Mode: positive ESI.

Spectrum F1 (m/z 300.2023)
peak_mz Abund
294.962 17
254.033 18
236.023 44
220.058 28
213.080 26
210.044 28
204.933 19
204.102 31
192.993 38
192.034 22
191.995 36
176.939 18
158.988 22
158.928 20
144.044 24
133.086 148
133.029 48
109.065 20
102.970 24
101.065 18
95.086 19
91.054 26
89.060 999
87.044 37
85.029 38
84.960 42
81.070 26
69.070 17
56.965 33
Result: [M+NH4]+ of C12H26O7, probably Hexaethylene glycol, OCCOCCOCCOCCOCCOCCO. Likely class: Organooxygen compounds. Confidence 0.85. Energy setting: 40.
Peak formulas, by exact mass: 89.060 C4H9O2+ (piece *CCOCCO); 133.086 C6H13O3+ (piece *CCOCCOCCO)
Structure candidates for C12H26O7 [M+NH4]+, most likely first: Hexaethylene glycol, OCCOCCOCCOCCOCCOCCO, p=0.85; something else, p=0.15

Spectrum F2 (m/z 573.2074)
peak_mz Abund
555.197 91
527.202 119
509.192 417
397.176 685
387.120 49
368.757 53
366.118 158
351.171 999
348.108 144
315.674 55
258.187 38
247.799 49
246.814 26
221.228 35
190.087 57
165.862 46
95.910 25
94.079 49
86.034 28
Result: [M+H]+ of C28H32N2O11; a weak lead is O=C(CN1C(=O)C(NC(CCc2ccccc2)C(=O)O)CCc2ccccc21)OC1OC(C(=O)O)C(O)C(O)C1O or something close to it. Likely class: Carboxylic acids and derivatives. Confidence 0.59. Energy setting: 30.
Peak formulas, by exact mass: 190.087 C11H12NO2+; 348.108 C17H18NO7+; 351.171 C21H23N2O3+; 366.118 C17H20NO8+; 387.120 C19H19N2O7+; 397.176 C22H25N2O5+; 509.192 C27H29N2O8+; 527.202 C27H31N2O9+; 555.197 C28H31N2O10+
Structure candidates for C28H32N2O11 [M+H]+, most likely first: O=C(CN1C(=O)C(NC(CCc2ccccc2)C(=O)O)CCc2ccccc21)OC1OC(C(=O)O)C(O)C(O)C1O, p=0.59; O=C(O)CN1C(=O)C(NC(CCc2ccccc2)C(=O)OC2OC(C(=O)O)C(O)C(O)C2O)CCc2ccccc21 (in silico), p=0.04; something else, p=0.37

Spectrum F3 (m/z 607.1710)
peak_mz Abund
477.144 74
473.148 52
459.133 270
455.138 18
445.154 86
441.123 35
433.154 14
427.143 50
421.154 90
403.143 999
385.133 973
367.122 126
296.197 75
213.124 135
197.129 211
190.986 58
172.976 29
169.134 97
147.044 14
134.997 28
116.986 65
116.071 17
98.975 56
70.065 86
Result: Small ions: 169.134 C9H17N2O+, 70.065 C4H8N+. Candidate ion formulas, none certain: C26H31N4O11S+ 0.18. Energy setting: 40.

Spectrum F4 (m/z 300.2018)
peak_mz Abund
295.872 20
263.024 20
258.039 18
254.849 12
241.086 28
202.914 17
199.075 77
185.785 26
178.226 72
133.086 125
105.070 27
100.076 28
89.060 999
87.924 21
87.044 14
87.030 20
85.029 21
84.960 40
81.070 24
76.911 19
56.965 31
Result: Likely Hexaethylene glycol, OCCOCCOCCOCCOCCOCCO or a close isomer (C12H26O7, [M+NH4]+). Likely class: Organooxygen compounds. This scan alone may not settle the call. Confidence 0.89. Energy setting: 40.
Peak formulas, by exact mass: 89.060 C4H9O2+; 133.086 C6H13O3+
Structure candidates for C12H26O7 [M+NH4]+, most likely first: Hexaethylene glycol, OCCOCCOCCOCCOCCOCCO, p=0.36; something else, p=0.64

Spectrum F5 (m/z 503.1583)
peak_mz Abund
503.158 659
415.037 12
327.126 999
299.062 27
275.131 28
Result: [M+H]+ of C25H27ClN2O7; a weak lead is O=C(O)C1OC(Oc2cnc3c(c2)CCc2cc(Cl)ccc2C3=C2CCNCC2)C(O)C(O)C1O or something close to it. Likely class: Organooxygen compounds. Confidence 0.69. Energy setting: 20.
Peak formulas, by exact mass: 327.126 C19H20ClN2O+; 503.158 precursor
Structure candidates for C25H27ClN2O7 [M+H]+, most likely first: O=C(O)C1OC(Oc2cnc3c(c2)CCc2cc(Cl)ccc2C3=C2CCNCC2)C(O)C(O)C1O, p=0.69; something else, p=0.31

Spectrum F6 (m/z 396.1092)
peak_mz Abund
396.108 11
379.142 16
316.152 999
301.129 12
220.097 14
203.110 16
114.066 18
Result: Tentative composition C16H23NNaO7S+. Confidence 0.66. Energy setting: 20.
Peak formulas, by exact mass: 316.152 C16H23NNaO4+; 396.108 precursor

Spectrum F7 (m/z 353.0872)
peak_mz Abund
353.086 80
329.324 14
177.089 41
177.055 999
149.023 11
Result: [M+H]+ of C16H16O9; a weak lead is 4-Methylumbelliferyl glucuronide, Cc1cc(=O)oc2cc(OC3OC(C(=O)O)C(O)C(O)C3O)ccc12 or something close to it. Confidence 0.64. Energy setting: 15.
Peak formulas, by exact mass: 177.055 C10H9O3+; 353.086 precursor
Structure candidates for C16H16O9 [M+H]+, most likely first: 4-Methylumbelliferyl glucuronide, Cc1cc(=O)oc2cc(OC3OC(C(=O)O)C(O)C(O)C3O)ccc12, p=0.20; Cc1cc(OC2OC(C(=O)O)C(O)C(O)C2O)cc2oc(=O)ccc12, p=0.10; Cc1cc(=O)oc2cc(OC(=O)C3OC(O)C(O)C(O)C3O)ccc12, p=0.04; something else, p=0.66

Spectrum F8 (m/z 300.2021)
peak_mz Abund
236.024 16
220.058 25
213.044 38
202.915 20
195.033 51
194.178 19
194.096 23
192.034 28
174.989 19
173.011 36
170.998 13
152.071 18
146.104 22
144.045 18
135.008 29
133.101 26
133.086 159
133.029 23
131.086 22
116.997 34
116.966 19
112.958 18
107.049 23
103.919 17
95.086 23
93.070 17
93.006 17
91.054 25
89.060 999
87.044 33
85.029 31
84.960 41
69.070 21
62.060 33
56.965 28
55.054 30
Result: [M+NH4]+ of C12H26O7, probably Hexaethylene glycol, OCCOCCOCCOCCOCCOCCO. Likely class: Organooxygen compounds. Confidence 0.85. Energy setting: 40.
Peak formulas, by exact mass: 89.060 C4H9O2+ (piece *CCOCCO); 133.086 C6H13O3+ (piece *CCOCCOCCO)
Structure candidates for C12H26O7 [M+NH4]+, most likely first: Hexaethylene glycol, OCCOCCOCCOCCOCCOCCO, p=0.85; something else, p=0.15

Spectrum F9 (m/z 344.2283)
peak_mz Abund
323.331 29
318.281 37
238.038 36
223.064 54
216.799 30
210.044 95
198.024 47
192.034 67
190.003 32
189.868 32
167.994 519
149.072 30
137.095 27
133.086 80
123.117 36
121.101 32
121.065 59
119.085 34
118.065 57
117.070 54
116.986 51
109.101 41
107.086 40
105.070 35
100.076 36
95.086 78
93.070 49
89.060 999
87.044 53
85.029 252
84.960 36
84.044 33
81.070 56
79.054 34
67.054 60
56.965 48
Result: Tentatively heptaethylene glycol, OCCOCCOCCOCCOCCOCCOCCO (C14H30O8, [M+NH4]+). Confidence 0.62. Energy setting: 50.
Peak formulas, by exact mass: 67.054 C5H7+; 81.070 C6H9+; 85.029 C4H5O2+; 87.044 C4H7O2+; 89.060 C4H9O2+; 93.070 C7H9+; 95.086 C7H11+; 107.086 C8H11+; 109.101 C8H13+; 117.070 C9H9+; 121.065 C8H9O+; 133.086 C6H13O3+
Structure candidates for C14H30O8 [M+NH4]+, most likely first: heptaethylene glycol, OCCOCCOCCOCCOCCOCCOCCO, p=0.62; 2-(1,1,12-trihydroperoxydodecoxy)ethanol, OCCOC(CCCCCCCCCCCOO)(OO)OO, p=0.08; 2-(1,2,12-trihydroperoxydodecan-2-yloxy)ethanol, OCCOC(CCCCCCCCCCOO)(COO)OO, p=0.06; something else, p=0.24

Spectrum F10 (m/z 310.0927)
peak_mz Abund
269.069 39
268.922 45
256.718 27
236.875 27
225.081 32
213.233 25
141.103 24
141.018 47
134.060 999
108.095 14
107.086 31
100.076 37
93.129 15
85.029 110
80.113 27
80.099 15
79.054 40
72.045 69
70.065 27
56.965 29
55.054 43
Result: C14H16NO7+; most likely C14H15NO7 as [M+H]+. No structure assigned. This scan alone may not settle the call. Confidence 0.86. Energy setting: 40.
Peak formulas, by exact mass: 55.054 C4H7+; 72.045 C3H6NO+; 79.054 C6H7+; 85.029 C4H5O2+; 134.060 C8H8NO+; 141.018 C6H5O4+
Structure candidates for C14H15NO7 [M+H]+, most likely first: O=C(Oc1c[nH]c2ccccc12)C1OC(O)(CO)C(O)C1O, p=0.25; Indoxyl-beta-glucuronide, O=C(O)C1OC(Oc2c[nH]c3ccccc23)C(O)C(O)C1O, p=0.13; something else, p=0.62

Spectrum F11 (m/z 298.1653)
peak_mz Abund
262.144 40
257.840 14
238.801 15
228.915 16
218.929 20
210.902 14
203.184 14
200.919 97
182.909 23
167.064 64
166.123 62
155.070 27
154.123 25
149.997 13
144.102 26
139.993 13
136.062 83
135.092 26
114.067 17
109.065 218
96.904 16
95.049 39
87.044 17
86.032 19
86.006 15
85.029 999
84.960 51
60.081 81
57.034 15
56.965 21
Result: Small ions: 166.123 C10H16NO+, 136.062 C5H6N5+, 109.065 C7H9O+, 85.029 C4H5O2+, 60.081 C3H10N+. Commonly read as 85.029 (the acylcarnitine marker), though other structures fit. Candidate ion formulas, none certain: C15H24NO5+ 0.38. Energy setting: 40.

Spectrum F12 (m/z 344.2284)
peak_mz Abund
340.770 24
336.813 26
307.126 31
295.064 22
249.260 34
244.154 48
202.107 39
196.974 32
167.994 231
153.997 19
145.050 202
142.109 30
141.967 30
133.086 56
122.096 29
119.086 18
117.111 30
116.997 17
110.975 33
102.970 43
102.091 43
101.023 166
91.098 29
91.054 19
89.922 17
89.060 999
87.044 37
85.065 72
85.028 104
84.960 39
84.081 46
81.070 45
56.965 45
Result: [M+NH4]+ of C14H30O8, probably heptaethylene glycol, OCCOCCOCCOCCOCCOCCOCCO. Confidence 0.79. Energy setting: 50.
Peak formulas, by exact mass: 81.070 C6H9+; 85.028 C4H5O2+; 85.065 C5H9O+; 89.060 C4H9O2+ (piece *CCOCCO); 101.023 C4H5O3+; 133.086 C6H13O3+ (piece *CCOCCOCCO); 145.050 C6H9O4+; 244.154 C12H22NO4+
Structure candidates for C14H30O8 [M+NH4]+, most likely first: heptaethylene glycol, OCCOCCOCCOCCOCCOCCOCCO, p=0.79; 1,1,2,2-tetraethoxy-1,2-bis(ethylperoxy)ethane, CCOOC(OCC)(OCC)C(OCC)(OCC)OOCC, p=0.05; something else, p=0.16

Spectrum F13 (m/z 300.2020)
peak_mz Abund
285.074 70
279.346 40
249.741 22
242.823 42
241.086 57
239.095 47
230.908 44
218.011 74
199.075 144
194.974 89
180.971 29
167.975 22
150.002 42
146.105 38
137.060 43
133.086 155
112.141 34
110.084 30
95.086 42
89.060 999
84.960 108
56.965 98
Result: Likely Hexaethylene glycol, OCCOCCOCCOCCOCCOCCO or a close isomer (C12H26O7, [M+NH4]+). Likely class: Organooxygen compounds. This scan alone may not settle the call. Confidence 0.89. Energy setting: 40.
Peak formulas, by exact mass: 89.060 C4H9O2+; 95.086 C7H11+; 133.086 C6H13O3+; 137.060 C8H9O2+
Structure candidates for C12H26O7 [M+NH4]+, most likely first: Hexaethylene glycol, OCCOCCOCCOCCOCCOCCO, p=0.36; something else, p=0.64

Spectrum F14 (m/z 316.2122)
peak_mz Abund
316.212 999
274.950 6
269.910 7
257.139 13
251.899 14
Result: Composition C16H30NO5+; not identified further. This scan alone may not settle the call. Energy setting: 10.

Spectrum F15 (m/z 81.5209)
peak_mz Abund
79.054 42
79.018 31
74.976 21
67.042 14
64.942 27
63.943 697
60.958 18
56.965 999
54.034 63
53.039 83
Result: No annotation. Energy setting: 40.

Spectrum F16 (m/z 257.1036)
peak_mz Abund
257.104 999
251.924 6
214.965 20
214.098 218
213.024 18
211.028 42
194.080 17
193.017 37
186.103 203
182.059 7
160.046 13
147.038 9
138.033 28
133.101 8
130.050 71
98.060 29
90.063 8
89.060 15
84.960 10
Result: C13H13N4O2+; most likely C13H12N4O2 as [M+H]+. No structure assigned. Likely class: Pteridines and derivatives. Confidence 0.84. Energy setting: 25.
Peak formulas, by exact mass: 98.060 C5H8NO+; 186.103 C11H12N3+; 214.098 C12H12N3O+; 257.104 precursor
Structure candidates for C13H12N4O2 [M+H]+, most likely first: Lumiflavin, Cc1cc2nc3c(O)nc(=O)nc-3n(C)c2cc1C, p=0.39; 3-methyl-8-(2-methylphenyl)-7H-purine-2,6-dione, Cc1ccccc1-c1nc2c([nH]1)c(=O)[nH]c(=O)n2C, p=0.07; 8-(2,4-dimethylphenyl)-3,7-dihydropurine-2,6-dione, Cc1ccc(-c2nc3[nH]c(=O)[nH]c(=O)c3[nH]2)c(C)c1, p=0.05; something else, p=0.49

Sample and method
Organism listed for the study: Homo sapiens
Study: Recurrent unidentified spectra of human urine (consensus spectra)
